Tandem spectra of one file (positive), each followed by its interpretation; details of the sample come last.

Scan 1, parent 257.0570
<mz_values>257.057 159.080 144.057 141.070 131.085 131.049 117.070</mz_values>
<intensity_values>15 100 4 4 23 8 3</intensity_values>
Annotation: Mass differences fit H3PO4 to 159.080. Ranked ion formulas (unconfirmed): C11H14O5P+ 0.57; C13H14KO3+ 0.08. Top candidate: [M+H]+ of C11H13O5P. If C11H14O5P+: fragment formulas: 159.080 C11H11O+, 131.085 C10H11+, 131.049 C9H7O+. RT 3.0 min.

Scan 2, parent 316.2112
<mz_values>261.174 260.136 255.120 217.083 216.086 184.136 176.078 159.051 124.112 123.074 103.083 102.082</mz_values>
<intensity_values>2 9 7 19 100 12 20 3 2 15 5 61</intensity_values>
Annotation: Ion formula C16H30NO5+; adduct and structure open. This scan alone may not settle the call. RT 3.1 min.

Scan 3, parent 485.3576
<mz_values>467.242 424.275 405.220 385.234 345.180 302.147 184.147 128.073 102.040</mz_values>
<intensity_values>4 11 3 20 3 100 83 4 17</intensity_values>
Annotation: Ion C26H49N2O6+, likely [M+H]+ of C26H48N2O6; structure open. This scan alone may not settle the call. Estimated probability 0.92. RT 3.2 min.
Annotated peaks: 385.234: C19H33N2O6+
Chance of each structure for C26H48N2O6 [M+H]+: CC1(C)CC(OC(=O)CCC(=O)OC2CC(C)(C)N(CCO)C(C)(C)C2)CC(C)(C)N1CCO, p=0.44 | CCON1C(C)(C)CC(OC(=O)CCC(=O)OC2CC(C)(C)N(OCC)C(C)(C)C2)CC1(C)C, p=0.05 | something else, p=0.51

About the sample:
Acquired on: LTQ Velos ETD
Preparation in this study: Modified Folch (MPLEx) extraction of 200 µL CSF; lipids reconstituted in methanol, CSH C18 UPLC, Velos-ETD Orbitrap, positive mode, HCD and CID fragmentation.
Run type: pooled QC
Method: lipidomics LC-MS/MS positive mode
Data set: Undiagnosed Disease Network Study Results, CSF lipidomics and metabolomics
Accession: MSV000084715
